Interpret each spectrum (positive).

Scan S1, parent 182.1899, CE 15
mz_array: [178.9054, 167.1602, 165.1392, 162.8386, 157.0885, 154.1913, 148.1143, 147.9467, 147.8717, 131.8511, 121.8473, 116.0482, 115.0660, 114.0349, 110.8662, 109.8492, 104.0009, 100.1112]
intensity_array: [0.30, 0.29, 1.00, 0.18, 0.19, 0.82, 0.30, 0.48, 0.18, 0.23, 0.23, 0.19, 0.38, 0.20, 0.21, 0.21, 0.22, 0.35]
Best ion formula, uncertain: C12H24N+. Much of the strong signal is not assigned to this ion. Eluted at 5.2 min.

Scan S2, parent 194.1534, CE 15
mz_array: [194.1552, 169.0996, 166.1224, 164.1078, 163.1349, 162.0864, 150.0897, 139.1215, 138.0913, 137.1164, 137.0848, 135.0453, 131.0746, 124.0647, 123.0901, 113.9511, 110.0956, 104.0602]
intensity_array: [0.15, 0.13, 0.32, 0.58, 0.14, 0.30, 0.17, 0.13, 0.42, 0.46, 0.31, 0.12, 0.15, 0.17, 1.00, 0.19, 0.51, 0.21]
Best ion formula, uncertain: C12H20NO+. The call may need more than this one scan. Much of the strong signal is not assigned to this ion. Eluted at 3.0 min.

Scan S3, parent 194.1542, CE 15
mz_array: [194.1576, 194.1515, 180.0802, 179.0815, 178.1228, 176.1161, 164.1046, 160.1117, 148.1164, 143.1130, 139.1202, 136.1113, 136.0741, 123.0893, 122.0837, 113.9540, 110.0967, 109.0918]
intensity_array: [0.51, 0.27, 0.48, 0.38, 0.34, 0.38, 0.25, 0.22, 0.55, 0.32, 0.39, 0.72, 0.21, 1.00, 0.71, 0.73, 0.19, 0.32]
By mass alone: 110.0967 C7H12N+. No formula scored well. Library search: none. Eluted at 4.9 min.

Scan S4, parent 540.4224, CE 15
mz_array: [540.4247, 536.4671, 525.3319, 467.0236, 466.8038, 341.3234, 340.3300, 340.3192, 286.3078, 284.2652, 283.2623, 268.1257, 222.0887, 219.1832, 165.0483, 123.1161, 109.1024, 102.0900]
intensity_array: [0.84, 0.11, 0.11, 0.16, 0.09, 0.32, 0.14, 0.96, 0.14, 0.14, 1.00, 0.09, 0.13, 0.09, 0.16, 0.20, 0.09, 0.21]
assignment: ["precursor", null, null, null, null, null, null, "C21H42NO2+", null, null, "C18H35O2+", null, "C12H14O4+•", null, null, "C9H15+", "C8H13+", null]
Likely formula C31H57NO6 ([M+H]+, ion C31H58NO6+). Class: Fatty Acyls. This scan alone may not settle the call. Eluted at 1.6 min.
Structure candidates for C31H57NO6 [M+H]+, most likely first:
- CCCCCCCCCCCCCCCC(=O)OCCN1C(C)(C)CC(OC(=O)CCC(=O)O)CC1(C)C (in silico) 18%
- not listed 82%

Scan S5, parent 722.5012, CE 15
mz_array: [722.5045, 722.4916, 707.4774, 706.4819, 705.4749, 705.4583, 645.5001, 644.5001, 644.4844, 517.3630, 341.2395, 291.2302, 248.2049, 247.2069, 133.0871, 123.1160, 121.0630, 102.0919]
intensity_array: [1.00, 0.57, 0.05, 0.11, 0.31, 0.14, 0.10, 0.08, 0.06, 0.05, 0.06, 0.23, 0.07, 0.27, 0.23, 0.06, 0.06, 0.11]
Neutral losses: NH3 to 705.4749. No formula scored well. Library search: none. Eluted at 1.4 min.

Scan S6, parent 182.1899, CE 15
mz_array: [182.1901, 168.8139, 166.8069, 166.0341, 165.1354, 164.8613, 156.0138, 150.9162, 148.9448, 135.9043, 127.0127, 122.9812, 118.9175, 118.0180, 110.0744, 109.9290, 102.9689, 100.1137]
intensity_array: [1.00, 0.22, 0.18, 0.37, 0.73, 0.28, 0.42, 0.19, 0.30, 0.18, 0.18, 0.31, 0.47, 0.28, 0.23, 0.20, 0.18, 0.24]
Best ion formula, uncertain: C12H24N+. Much of the strong signal is not assigned to this ion. Eluted at 6.0 min.

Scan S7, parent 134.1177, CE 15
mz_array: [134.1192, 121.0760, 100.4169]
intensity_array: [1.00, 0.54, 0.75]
Best ion formula, uncertain: C6H16NO2+. This scan alone may not settle the call. Much of the strong signal is not assigned to this ion. The spectrum may be mixed. Eluted at 6.3 min.

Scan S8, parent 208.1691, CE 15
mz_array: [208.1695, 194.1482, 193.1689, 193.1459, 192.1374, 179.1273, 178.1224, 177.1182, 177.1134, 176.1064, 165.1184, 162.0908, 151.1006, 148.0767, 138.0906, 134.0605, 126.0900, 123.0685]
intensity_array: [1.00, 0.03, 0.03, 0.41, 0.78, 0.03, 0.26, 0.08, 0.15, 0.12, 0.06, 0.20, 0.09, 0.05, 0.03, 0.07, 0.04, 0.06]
assignment: ["precursor", null, null, "C12H19NO+•", "C12H18NO+ loss of CH4", null, "C11H16NO+ loss of C2H6", null, null, null, null, null, "C9H13NO+•", null, "C8H12NO+ loss of C5H10", null, null, null]
Best ion formula, uncertain: C13H22NO+. Eluted at 2.1 min.
Structure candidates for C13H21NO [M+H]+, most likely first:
- CC(C)(C)c1ccc(O)c(C(C)(C)C)n1 (in silico) 13%
- not listed 87%

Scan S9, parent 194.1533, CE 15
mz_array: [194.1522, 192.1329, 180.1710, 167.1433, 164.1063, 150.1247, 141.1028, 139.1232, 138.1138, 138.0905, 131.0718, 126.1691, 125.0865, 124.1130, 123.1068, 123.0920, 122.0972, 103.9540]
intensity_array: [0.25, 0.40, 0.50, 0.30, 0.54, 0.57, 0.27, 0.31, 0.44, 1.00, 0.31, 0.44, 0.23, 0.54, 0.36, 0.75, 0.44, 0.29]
Best ion formula, uncertain: C12H20NO+. Much of the strong signal is not assigned to this ion. Eluted at 4.3 min.

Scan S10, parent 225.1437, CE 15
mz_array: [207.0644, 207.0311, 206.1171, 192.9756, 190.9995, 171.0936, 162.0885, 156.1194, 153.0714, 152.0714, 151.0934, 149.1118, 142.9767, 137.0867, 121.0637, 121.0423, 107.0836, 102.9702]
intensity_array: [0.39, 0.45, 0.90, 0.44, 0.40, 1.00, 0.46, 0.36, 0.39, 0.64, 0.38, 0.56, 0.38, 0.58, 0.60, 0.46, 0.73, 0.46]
No formula scored well. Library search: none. Eluted at 6.3 min.

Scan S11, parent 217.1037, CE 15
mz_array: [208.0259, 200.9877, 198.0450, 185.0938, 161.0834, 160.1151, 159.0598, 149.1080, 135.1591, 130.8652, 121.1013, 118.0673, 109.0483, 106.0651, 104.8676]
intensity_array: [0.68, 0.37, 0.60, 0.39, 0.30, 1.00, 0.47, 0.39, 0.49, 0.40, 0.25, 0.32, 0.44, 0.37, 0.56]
No formula scored well. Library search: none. Eluted at 5.5 min.

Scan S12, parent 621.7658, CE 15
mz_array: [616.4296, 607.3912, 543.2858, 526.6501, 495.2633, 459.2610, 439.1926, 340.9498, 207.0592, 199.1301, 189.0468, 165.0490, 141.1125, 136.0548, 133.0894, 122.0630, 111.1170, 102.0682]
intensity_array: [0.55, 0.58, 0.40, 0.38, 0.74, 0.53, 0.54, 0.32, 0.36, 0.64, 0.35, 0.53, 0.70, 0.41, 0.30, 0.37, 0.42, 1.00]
By mass alone: 111.1170 C8H15+. No formula scored well. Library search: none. The spectrum may be mixed. Eluted at 1.6 min.

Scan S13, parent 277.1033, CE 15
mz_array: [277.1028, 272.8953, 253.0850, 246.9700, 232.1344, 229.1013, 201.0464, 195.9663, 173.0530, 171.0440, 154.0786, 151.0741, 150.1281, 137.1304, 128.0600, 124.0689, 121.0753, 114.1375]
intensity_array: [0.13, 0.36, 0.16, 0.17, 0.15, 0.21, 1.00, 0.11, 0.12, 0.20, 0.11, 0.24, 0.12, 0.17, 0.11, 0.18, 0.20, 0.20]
Neutral losses: CH4S to 229.1013. No formula scored well. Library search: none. Eluted at 1.9 min.

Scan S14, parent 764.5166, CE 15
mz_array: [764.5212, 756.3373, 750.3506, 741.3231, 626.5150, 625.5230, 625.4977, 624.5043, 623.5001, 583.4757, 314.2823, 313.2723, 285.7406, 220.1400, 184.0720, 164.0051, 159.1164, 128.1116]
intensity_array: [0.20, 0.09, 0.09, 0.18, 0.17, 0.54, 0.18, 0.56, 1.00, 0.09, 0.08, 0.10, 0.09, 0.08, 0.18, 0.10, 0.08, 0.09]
assignment: ["precursor", null, null, null, null, "C41H69O4+", "C37H70O5P+", null, null, null, null, "C19H37O3+", null, null, "C9H12O4+•", null, "C12H15+", null]
Best ion formula, uncertain: C43H75NO8P+. Eluted at 1.7 min.

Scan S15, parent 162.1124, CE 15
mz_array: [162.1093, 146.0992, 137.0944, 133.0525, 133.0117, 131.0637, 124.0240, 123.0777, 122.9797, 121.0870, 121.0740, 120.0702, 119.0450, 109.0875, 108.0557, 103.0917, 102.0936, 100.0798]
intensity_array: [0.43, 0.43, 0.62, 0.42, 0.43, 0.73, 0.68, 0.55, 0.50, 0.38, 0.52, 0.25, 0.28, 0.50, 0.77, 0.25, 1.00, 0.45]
Best ion formula, uncertain: C7H16NO3+. This ion alone may not settle the call. Much of the strong signal is not assigned to this ion. Eluted at 7.0 min.

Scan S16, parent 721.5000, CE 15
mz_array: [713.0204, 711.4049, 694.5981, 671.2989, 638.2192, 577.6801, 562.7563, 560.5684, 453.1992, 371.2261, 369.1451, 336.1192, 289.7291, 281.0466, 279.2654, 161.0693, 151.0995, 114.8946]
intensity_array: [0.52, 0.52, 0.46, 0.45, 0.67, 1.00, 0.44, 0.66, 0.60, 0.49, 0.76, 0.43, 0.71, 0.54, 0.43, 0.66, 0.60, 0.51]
No formula scored well. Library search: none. Eluted at 6.7 min.

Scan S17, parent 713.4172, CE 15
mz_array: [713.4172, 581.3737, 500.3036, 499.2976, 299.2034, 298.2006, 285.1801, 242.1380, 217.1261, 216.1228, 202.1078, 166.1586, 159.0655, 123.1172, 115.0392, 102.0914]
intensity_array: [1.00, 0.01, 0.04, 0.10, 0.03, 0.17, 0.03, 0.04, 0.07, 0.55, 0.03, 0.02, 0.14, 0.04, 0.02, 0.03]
assignment: ["precursor", null, null, null, null, "C16H28NO4+", "C14H25N2O4+", "C12H20NO4+", null, "C10H18NO4+", "C9H16NO4+", null, "C7H11O4+", "C9H15+", null, "C5H12NO+"]
Best ion formula, uncertain: C36H61N2O12+. Eluted at 1.2 min.

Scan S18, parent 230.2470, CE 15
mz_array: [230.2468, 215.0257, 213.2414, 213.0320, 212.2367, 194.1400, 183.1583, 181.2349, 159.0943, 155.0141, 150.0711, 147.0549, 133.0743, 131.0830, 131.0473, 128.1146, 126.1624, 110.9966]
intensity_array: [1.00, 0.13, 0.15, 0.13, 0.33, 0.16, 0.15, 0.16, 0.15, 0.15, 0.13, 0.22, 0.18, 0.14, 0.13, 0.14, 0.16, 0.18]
Best ion formula, uncertain: C14H32NO+. Much of the strong signal is not assigned to this ion. Eluted at 1.8 min.

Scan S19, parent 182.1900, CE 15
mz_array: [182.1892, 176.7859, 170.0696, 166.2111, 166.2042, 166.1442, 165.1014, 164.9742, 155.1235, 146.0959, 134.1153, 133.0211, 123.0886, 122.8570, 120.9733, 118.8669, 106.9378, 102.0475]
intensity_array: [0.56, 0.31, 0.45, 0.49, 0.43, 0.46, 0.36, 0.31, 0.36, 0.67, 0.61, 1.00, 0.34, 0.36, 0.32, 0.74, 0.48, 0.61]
Best ion formula, uncertain: C12H24N+. Much of the strong signal is not assigned to this ion. Eluted at 3.0 min.

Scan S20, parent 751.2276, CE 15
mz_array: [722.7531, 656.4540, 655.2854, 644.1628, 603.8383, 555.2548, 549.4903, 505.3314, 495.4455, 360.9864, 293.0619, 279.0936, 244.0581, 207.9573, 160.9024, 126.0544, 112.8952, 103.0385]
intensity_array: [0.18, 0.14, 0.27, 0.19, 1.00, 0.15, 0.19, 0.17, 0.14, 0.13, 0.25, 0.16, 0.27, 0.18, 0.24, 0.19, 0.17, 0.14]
By mass alone: 103.0385 C4H7O3+. No formula scored well. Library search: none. The spectrum may be mixed. Eluted at 6.3 min.

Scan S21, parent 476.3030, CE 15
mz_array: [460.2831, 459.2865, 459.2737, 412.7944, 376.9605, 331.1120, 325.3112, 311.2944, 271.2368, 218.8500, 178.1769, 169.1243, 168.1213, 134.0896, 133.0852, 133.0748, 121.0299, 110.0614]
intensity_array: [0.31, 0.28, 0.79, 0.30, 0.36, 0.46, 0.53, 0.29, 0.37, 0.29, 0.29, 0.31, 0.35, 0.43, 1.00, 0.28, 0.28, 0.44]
No formula scored well. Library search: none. Eluted at 1.9 min.

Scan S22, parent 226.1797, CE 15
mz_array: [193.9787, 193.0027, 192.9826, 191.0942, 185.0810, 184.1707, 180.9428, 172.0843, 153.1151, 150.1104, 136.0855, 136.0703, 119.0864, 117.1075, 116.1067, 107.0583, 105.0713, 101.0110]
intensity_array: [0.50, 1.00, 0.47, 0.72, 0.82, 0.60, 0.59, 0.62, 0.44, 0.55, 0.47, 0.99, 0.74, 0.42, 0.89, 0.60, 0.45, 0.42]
Best ion formula, uncertain: C13H24NO2+. Much of the strong signal is not assigned to this ion. Eluted at 4.4 min.

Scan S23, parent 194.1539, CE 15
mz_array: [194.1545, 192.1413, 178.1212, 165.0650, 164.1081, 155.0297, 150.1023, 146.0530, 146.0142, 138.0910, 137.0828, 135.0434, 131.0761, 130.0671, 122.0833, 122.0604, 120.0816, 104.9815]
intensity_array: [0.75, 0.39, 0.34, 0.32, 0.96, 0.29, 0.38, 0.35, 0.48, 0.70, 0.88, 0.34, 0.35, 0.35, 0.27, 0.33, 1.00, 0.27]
Best ion formula, uncertain: C12H20NO+. Eluted at 5.4 min.

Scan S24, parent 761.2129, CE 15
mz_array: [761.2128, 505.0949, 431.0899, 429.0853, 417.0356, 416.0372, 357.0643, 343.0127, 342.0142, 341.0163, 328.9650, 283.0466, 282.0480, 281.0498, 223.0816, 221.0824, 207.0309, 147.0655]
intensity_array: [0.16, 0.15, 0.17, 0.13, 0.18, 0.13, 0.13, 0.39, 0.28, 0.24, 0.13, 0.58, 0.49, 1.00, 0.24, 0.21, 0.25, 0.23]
Likely siloxane background ion. This scan alone may not settle the call. Eluted at 7.1 min.

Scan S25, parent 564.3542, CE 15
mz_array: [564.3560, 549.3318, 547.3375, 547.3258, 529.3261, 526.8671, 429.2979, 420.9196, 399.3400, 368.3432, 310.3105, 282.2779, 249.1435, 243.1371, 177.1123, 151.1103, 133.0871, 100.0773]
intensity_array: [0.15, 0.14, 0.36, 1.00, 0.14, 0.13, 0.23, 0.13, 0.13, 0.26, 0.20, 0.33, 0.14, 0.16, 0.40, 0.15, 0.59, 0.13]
Best ion formula, uncertain: C24H54NO13+. This scan alone may not settle the call. Eluted at 2.2 min.

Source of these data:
Instrument: Waters SYNAPT G2-S
